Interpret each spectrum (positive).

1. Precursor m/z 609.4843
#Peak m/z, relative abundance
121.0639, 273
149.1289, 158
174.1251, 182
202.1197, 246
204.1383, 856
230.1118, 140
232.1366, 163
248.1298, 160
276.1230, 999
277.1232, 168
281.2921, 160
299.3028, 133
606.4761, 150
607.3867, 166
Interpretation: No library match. No confident formula. Retention 630 s.

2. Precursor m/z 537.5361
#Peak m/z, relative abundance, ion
101.0705, 45, C4H9N2O+
104.0033, 48, 
111.1151, 44, C8H15+
199.0991, 48, 
235.2769, 49, 
254.2449, 63, C16H32NO+
281.2996, 133, 
282.2800, 999, C18H36NO+
283.2823, 104, 
283.3110, 47, C18H39N2+
299.3071, 204, C18H39N2O+
300.3075, 121, 
476.4051, 49, 
497.2920, 59, 
Interpretation: Likely formula C34H68N2O2 ([M+H]+, ion C34H69N2O2+). This scan alone may not settle the call. (p = 0.70). Retention 631 s.
Possible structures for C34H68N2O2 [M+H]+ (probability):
  24% N-[2-(hexadecanoylamino)ethyl]hexadecanamide, CCCCCCCCCCCCCCCC(=O)NCCNC(=O)CCCCCCCCCCCCCCC
  3% 2-hexyl-N-[2-(2-hexyldecanoylamino)ethyl]decanamide, CCCCCCCCC(CCCCCC)C(=O)NCCNC(=O)C(CCCCCC)CCCCCCCC
  73% none of these

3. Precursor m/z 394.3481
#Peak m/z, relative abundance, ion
90.9700, 65, 
106.0611, 92, 
133.0877, 66, 
134.0959, 618, C9H12N+
135.0979, 88, 
136.0880, 54, 
161.1605, 58, 
163.1450, 61, 
168.0462, 67, 
172.0850, 53, 
190.1562, 60, 
322.2533, 55, C23H32N+
323.2623, 81, 
394.3488, 999, C28H44N+ precursor
Interpretation: Tentatively DODPA, CC(C)(C)CC(C)(C)c1ccc(Nc2ccc(C(C)(C)CC(C)(C)C)cc2)cc1 or a related isomer (C28H43N, [M+H]+). Likely class: Benzene and substituted derivatives. (p = 0.58). Retention 634 s.
Possible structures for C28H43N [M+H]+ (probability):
  43% DODPA, CC(C)(C)CC(C)(C)c1ccc(Nc2ccc(C(C)(C)CC(C)(C)C)cc2)cc1
  57% none of these

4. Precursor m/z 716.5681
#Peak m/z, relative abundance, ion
184.0743, 171, 
252.2686, 151, C17H34N+
264.2693, 999, C18H34N+
265.2717, 251, 
282.2774, 112, C18H36NO+
445.3346, 58, 
506.4922, 112, C33H64NO2+
518.4947, 297, C34H64NO2+
518.5585, 70, 
519.5038, 145, 
520.5051, 110, C34H66NO2+
536.5103, 118, 
575.5043, 90, C37H67O4+
698.5668, 59, 
Interpretation: Likely formula C40H77NO9 ([M+H]+, ion C40H78NO9+). (p = 0.97). Retention 639 s.

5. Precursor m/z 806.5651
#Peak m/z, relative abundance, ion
95.0822, 150, 
101.0783, 145, 
117.0898, 352, C6H13O2+
146.9791, 289, 
184.0734, 999, 
605.5449, 192, 
621.4921, 217, 
623.4926, 190, 
625.5161, 204, 
671.4814, 596, 
738.5392, 219, C42H77NO7P+
748.5021, 160, 
751.5237, 177, C43H76O8P+
804.5939, 264, 
Interpretation: Likely formula C46H80NO8P ([M+H]+, ion C46H81NO8P+). Likely class: Glycerophospholipids. This scan alone may not settle the call. (p = 0.80). Retention 642 s.

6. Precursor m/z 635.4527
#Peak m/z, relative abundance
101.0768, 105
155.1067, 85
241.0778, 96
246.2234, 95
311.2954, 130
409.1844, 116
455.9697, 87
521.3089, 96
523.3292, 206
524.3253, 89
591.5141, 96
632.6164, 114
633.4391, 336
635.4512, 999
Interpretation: Ion formula probably C35H64NaO8+. This ion alone may not settle the call. Retention 651 s.

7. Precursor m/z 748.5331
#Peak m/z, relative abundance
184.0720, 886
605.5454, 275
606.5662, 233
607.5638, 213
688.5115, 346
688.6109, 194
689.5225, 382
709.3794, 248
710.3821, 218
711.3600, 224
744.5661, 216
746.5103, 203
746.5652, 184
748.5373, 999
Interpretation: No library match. No confident formula. Neutral losses: C2H4O2 to 688.5115. Retention 657 s.

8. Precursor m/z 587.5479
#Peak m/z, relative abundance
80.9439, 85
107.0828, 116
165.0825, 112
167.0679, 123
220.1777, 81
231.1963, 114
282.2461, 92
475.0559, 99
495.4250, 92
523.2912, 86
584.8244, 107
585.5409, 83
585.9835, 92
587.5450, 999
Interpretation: Ion formula probably C36H72N2NaO2+. This ion alone may not settle the call. Retention 659 s.

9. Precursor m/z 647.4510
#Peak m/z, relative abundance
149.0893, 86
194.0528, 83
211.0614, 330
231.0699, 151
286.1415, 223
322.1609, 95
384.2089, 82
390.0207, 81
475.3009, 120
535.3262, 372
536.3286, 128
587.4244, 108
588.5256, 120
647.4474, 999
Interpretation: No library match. No confident formula. Neutral losses: C2H4O2 to 587.4244. Retention 661 s.

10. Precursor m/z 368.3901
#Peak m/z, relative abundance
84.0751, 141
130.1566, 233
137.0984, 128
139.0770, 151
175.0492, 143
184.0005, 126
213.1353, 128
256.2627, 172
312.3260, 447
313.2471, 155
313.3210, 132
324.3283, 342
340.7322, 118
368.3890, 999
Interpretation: Ion formula probably C24H50NO+. This scan alone may not settle the call. Retention 663 s.

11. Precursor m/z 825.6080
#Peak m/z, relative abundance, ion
86.0941, 435, 
101.0687, 564, 
116.0814, 469, 
184.0746, 711, 
185.0756, 542, 
265.2420, 412, 
295.1161, 435, 
334.1658, 999, C18H24NO5+
335.1671, 604, 
352.1801, 875, 
464.3039, 531, 
601.4116, 406, 
636.4509, 435, 
759.5777, 384, 
Interpretation: A weak lead: PC O-38:6;O, C46H82NO8P, [M+NH4]+. (p = 0.58). Retention 670 s.

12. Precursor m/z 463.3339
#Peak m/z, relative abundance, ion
130.0483, 115, 
158.9574, 97, 
239.0829, 416, C19H11+
248.1074, 118, C17H14NO+
251.0826, 999, 
252.0888, 340, 
252.1188, 166, 
252.1409, 115, 
263.1516, 102, C18H19N2+
276.1752, 99, C20H22N+
322.1836, 136, 
350.2007, 435, 
351.2055, 349, C22H27N2O2+
463.3328, 213, C30H43N2O2+ precursor
Interpretation: Tentatively 1,4-bis(octylamino)anthracene-9,10-dione, CCCCCCCCNc1ccc(NCCCCCCCC)c2c1C(=O)c1ccccc1C2=O or a related isomer (C30H42N2O2, [M+H]+). Likely class: Anthracenes. This scan alone may not settle the call. (p = 0.52). Retention 674 s.
Possible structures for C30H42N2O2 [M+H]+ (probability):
  30% 1,4-bis(2-ethylhexylamino)anthracene-9,10-dione, CCCCC(CC)CNc1ccc(NCC(CC)CCCC)c2c1C(=O)c1ccccc1C2=O
  14% 1,4-bis(octylamino)anthracene-9,10-dione, CCCCCCCCNc1ccc(NCCCCCCCC)c2c1C(=O)c1ccccc1C2=O
  56% none of these

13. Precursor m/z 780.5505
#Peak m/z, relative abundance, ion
86.0920, 291, 
101.0685, 398, 
146.9812, 738, 
184.0724, 959, 
453.3621, 282, 
542.4863, 212, 
575.4914, 275, 
597.4836, 349, 
598.4862, 249, 
721.4689, 373, 
722.4783, 254, C40H69NO8P+
776.5349, 363, 
777.5846, 233, 
780.5476, 999, C44H79NO8P+ precursor
Interpretation: Probably PC 36:5, C44H78NO8P, as [M+H]+. (p = 0.75). Retention 677 s.

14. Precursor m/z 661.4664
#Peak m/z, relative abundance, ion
179.0704, 45, C10H11O3+
197.0805, 60, C10H13O4+
207.0626, 38, C9H12NaO4+
225.0746, 157, 
226.0790, 57, 
377.1950, 63, C19H30NaO6+
437.2155, 102, C21H34NaO8+
549.3398, 175, C29H50NaO8+
550.3417, 80, 
601.4453, 41, 
602.4535, 39, 
658.4965, 77, 
659.5057, 59, 
661.4670, 999, C37H66NaO8+ precursor
Interpretation: Ion formula probably C37H66NaO8+. (p = 0.57). Retention 679 s.

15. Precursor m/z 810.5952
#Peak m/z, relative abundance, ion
146.9795, 226, 
171.0973, 150, 
172.1077, 137, 
184.0718, 999, 
207.9977, 367, 
378.9730, 150, 
443.2418, 137, 
559.3925, 143, 
605.5442, 178, 
751.5247, 169, C43H76O8P+
780.2872, 195, 
806.5552, 154, 
808.6142, 150, 
810.6023, 154, C46H85NO8P+ precursor
Interpretation: A weak lead: PC 38:4, C46H84NO8P, [M+H]+. This scan alone may not settle the call. (p = 0.69). Retention 685 s.

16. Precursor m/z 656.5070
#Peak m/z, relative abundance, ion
161.0581, 88, C10H9O2+
179.0681, 201, C10H11O3+
189.0526, 101, C11H9O3+
190.1213, 83, C12H16NO+
192.1392, 66, C12H18NO+
207.0646, 269, C11H11O4+
225.0768, 999, 
226.0788, 128, 
227.0836, 74, 
243.0865, 163, C11H15O6+
264.1213, 168, C14H18NO4+
265.1284, 115, C11H21O7+
317.2079, 58, C20H29O3+
546.3789, 113, 
Interpretation: Ion formula probably C37H70NO8+. Likely class: Carboxylic acids and derivatives. (p = 0.82). Retention 686 s.

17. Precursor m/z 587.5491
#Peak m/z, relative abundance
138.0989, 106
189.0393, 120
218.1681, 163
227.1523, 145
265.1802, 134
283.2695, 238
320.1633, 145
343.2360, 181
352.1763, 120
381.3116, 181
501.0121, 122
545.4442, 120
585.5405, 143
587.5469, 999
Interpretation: Ion formula probably C36H72N2NaO2+. This ion alone may not settle the call. Retention 691 s.

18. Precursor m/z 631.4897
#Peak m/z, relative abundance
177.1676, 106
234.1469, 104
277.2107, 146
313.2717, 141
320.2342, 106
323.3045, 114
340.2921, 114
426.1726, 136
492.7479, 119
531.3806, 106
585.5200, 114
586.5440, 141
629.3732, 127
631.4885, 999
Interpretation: Ion formula probably C39H67O6+. This scan alone may not settle the call. Retention 696 s.

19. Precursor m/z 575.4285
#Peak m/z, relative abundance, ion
89.0555, 26, 
97.0639, 27, C6H9O+
110.0719, 27, 
123.1132, 28, 
168.1365, 26, 
182.0534, 44, 
351.1804, 131, 
352.1845, 36, 
463.3038, 236, C25H44NaO6+
464.3074, 149, 
465.3103, 36, 
532.9947, 32, 
573.3543, 53, 
575.4293, 999, C33H60NaO6+ precursor
Interpretation: Ion formula probably C33H60NaO6+. This scan alone may not settle the call. (p = 0.82). Retention 700 s.

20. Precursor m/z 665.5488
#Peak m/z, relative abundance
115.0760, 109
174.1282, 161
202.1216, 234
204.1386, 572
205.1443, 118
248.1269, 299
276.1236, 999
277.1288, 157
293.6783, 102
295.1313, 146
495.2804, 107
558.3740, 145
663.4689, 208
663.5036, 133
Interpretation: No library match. No confident formula. By mass alone: 115.0760 C6H11O2+. Retention 701 s.

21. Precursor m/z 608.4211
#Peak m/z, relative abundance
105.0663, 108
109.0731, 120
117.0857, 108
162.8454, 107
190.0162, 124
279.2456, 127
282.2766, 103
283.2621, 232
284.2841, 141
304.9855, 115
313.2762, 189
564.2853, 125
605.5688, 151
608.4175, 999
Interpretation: Ion formula probably C36H60NNaO3P+. This ion alone may not settle the call. Retention 703 s.

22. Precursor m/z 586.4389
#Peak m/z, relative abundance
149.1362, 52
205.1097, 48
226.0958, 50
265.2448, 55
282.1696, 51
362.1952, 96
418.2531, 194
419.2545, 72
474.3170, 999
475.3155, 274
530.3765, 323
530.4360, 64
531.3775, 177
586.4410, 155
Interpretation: Ion formula probably C38H56N3O2+. This scan alone may not settle the call. Retention 704 s.

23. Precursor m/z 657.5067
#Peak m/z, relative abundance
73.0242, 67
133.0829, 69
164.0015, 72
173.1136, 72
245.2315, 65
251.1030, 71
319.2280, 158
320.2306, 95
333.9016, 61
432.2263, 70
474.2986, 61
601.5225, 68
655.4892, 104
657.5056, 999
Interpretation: Ion formula probably C39H70NaO6+. This ion alone may not settle the call. Retention 704 s.

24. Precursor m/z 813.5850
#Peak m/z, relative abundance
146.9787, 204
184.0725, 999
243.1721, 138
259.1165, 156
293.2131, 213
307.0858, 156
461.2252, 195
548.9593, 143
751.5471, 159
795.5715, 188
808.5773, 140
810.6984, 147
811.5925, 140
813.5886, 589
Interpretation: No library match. No confident formula. Neutral losses: H2O to 795.5715. Retention 709 s.

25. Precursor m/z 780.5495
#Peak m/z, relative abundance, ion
146.9818, 285, C2H5NaO4P+
163.1091, 98, C9H16NaO+
184.0732, 999, 
227.1256, 166, 
392.2977, 119, 
479.3727, 116, 
575.5146, 145, 
576.5125, 106, 
597.4808, 246, 
637.5430, 97, 
721.4736, 135, C39H71NaO8P+
722.4786, 105, 
777.5682, 156, 
780.5511, 349, C42H80NNaO8P+ precursor
Interpretation: Ion formula probably C42H80NNaO8P+. This ion alone may not settle the call. (p = 0.77). Retention 710 s.

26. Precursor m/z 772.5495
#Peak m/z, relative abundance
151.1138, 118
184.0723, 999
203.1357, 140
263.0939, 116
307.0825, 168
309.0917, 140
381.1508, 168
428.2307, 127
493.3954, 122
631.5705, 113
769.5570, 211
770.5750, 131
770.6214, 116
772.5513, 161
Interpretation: A weak lead: PC 34:2;O2, C42H80NO10P, [M+H-H2O]+. Retention 713 s.

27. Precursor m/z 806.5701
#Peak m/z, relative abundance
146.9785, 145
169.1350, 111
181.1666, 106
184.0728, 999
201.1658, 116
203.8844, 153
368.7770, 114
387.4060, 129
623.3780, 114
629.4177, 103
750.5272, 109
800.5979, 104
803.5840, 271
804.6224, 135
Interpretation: Probably PC 38:6, C46H80NO8P, as [M+H]+. Retention 713 s.

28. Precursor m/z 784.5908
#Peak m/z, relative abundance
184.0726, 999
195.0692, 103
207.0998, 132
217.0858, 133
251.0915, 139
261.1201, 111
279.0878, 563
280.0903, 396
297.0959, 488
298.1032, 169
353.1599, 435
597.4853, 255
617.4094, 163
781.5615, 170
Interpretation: Ion formula probably C44H83NO8P+. This scan alone may not settle the call. Retention 738 s.

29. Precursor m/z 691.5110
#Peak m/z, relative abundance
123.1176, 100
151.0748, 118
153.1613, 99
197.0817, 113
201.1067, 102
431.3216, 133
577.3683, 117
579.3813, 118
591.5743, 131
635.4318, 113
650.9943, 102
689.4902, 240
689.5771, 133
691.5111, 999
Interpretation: Ion formula probably C39H72NaO8+. This ion alone may not settle the call. Retention 738 s.

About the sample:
Organism listed for the study: Homo sapiens
Acquired on: maXis
Preparation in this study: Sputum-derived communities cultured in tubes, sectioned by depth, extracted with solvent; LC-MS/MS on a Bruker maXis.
This injection: treatment: tobramycin; material: sputum culture section
Study: 3D WinCF Tubes
Keywords: cystic fibrosis
Repository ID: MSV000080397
